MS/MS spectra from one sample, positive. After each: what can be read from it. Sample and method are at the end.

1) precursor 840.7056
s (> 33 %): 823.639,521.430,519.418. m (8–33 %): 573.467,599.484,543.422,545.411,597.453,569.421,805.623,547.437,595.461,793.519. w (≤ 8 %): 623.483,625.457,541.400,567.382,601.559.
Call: Best ion formula, uncertain: C53H94NO6+. Some main peaks are unassigned, so the spectrum may be mixed. Eluted at 1560 s.

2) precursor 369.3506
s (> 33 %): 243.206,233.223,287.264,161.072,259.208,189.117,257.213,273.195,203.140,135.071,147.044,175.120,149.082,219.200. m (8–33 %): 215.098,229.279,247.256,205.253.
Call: Best ion formula, uncertain: C27H45+. A better scan would help confirm this. Some main peaks are unassigned, so the spectrum may be mixed. Eluted at 1541 s.

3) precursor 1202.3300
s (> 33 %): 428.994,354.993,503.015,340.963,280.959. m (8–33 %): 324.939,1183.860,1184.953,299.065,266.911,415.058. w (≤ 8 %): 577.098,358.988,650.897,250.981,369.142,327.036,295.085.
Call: Likely siloxane background ion. A better scan would help confirm this. Eluted at 1555 s.

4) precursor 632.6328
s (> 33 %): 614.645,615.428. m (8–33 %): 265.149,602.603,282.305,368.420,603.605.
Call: Best ion formula, uncertain: C42H82NO2+. A better scan would help confirm this. Some main peaks are unassigned, so the spectrum may be mixed. Eluted at 1513 s.

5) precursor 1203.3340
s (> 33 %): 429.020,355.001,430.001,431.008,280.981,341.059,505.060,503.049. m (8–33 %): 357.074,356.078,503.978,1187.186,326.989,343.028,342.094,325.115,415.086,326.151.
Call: Likely siloxane background ion. A better scan would help confirm this. Eluted at 1554 s.

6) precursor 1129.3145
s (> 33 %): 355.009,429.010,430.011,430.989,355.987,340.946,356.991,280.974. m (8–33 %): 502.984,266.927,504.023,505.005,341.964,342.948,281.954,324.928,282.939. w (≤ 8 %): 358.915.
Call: Likely siloxane background ion. A better scan would help confirm this. Eluted at 1520 s.

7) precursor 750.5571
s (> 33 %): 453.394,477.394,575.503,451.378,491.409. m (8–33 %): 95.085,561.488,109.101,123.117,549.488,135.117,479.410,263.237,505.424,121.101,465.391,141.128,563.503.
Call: Low-mass fragments fit 141.128 C9H17O+, 135.117 C10H15+, 123.117 C9H15+, 121.101 C9H13+, 109.101 C8H13+, 95.085 C7H11+. No formula scored well. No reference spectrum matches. Eluted at 1542 s.

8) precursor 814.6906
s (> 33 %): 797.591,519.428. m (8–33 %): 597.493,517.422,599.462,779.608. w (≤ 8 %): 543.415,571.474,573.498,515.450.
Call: Best ion formula, uncertain: C51H92NO6+. Eluted at 1539 s.

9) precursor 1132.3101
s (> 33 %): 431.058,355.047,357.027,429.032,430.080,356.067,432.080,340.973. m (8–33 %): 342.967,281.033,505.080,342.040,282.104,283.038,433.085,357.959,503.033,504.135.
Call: Likely siloxane background ion. A better scan would help confirm this. Eluted at 1523 s.

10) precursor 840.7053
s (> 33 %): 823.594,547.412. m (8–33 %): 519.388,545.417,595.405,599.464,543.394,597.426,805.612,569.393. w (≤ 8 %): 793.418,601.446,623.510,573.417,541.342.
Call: Best ion formula, uncertain: C53H94NO6+. Some main peaks are unassigned, so the spectrum may be mixed. Eluted at 1552 s.

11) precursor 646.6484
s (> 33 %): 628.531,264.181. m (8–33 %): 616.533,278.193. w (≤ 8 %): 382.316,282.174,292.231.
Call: Composition C43H84NO2+; not identified further. A better scan would help confirm this. Some main peaks are unassigned, so the spectrum may be mixed. Eluted at 1537 s.

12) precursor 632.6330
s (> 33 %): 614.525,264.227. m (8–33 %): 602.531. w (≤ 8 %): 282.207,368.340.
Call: Likely inorganic or metal-containing ion. A better scan would help confirm this. Eluted at 1525 s.

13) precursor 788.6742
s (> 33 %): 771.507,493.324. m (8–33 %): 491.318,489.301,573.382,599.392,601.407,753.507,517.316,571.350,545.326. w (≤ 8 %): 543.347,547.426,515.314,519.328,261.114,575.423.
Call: Composition C49H90NO6+; not identified further. A better scan would help confirm this. Some main peaks are unassigned, so the spectrum may be mixed. Eluted at 1535 s.

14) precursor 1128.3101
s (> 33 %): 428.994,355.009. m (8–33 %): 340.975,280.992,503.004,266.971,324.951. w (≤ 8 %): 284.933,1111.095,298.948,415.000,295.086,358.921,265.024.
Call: Likely siloxane background ion. A better scan would help confirm this. Eluted at 1530 s.

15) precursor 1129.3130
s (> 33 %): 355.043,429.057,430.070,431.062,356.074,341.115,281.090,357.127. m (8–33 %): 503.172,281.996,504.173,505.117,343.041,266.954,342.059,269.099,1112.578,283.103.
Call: Likely siloxane background ion. A better scan would help confirm this. Eluted at 1529 s.

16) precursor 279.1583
s (> 33 %): 149.023 [C8H5O3+].
Call: C16H23O4+; most likely C16H22O4 as [M+H]+. No structure assigned. A better scan would help confirm this. Eluted at 1533 s.
Structure candidates for C16H22O4 [M+H]+, most likely first: 0.25 Dibutyl phthalate, CCCCOC(=O)c1ccccc1C(=O)OCCCC | 0.07 Diisobutyl phthalate, CC(C)COC(=O)c1ccccc1C(=O)OCC(C)C | 0.07 Octyl hydrogen phthalate, CCCCCCCCOC(=O)c1ccccc1C(=O)O | 0.61 none of these

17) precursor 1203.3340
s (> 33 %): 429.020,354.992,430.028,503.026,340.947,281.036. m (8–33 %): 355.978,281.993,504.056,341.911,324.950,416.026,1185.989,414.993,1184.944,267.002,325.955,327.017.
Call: Likely siloxane background ion. A better scan would help confirm this. Eluted at 1555 s.

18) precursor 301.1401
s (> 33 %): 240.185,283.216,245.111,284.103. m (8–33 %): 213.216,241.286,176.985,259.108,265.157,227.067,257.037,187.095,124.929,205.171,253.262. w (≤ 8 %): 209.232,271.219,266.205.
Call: Best ion formula, uncertain: C16H22NaO4+. Eluted at 1528 s.

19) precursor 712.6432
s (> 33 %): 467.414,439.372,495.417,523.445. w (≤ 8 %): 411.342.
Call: Composition C43H86NO6+; not identified further. Some main peaks are unassigned, so the spectrum may be mixed. Eluted at 1551 s.

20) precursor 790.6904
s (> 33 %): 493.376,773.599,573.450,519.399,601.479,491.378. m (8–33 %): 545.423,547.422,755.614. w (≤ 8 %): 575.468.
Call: Best ion formula, uncertain: C49H92NO6+. Some main peaks are unassigned, so the spectrum may be mixed. Eluted at 1559 s.

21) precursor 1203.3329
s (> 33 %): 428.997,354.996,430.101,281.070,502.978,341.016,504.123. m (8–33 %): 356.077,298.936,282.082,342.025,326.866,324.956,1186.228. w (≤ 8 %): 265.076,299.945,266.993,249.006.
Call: Likely siloxane background ion. A better scan would help confirm this. Eluted at 1544 s.

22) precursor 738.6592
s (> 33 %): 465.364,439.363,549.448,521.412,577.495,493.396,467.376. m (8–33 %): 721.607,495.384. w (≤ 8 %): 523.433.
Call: Composition C45H88NO6+; not identified further. A better scan would help confirm this. Some main peaks are unassigned, so the spectrum may be mixed. Eluted at 1555 s.

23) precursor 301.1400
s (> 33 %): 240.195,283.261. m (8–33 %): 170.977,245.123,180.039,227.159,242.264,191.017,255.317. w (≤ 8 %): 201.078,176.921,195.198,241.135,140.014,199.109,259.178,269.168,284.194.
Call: Best ion formula, uncertain: C16H22NaO4+. A better scan would help confirm this. Eluted at 1537 s.

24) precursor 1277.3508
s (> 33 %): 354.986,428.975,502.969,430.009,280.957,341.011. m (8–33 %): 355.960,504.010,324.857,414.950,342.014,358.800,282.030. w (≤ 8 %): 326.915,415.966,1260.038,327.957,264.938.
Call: Likely siloxane background ion. A better scan would help confirm this. Eluted at 1562 s.

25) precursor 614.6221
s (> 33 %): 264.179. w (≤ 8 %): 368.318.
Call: Best ion formula, uncertain: C42H80NO+. A better scan would help confirm this. Some main peaks are unassigned, so the spectrum may be mixed. Eluted at 1518 s.

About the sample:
Instrument: LTQ Velos ETD
Run type: pooled QC
Method: LC-MS/MS lipidomics, positive mode
Study: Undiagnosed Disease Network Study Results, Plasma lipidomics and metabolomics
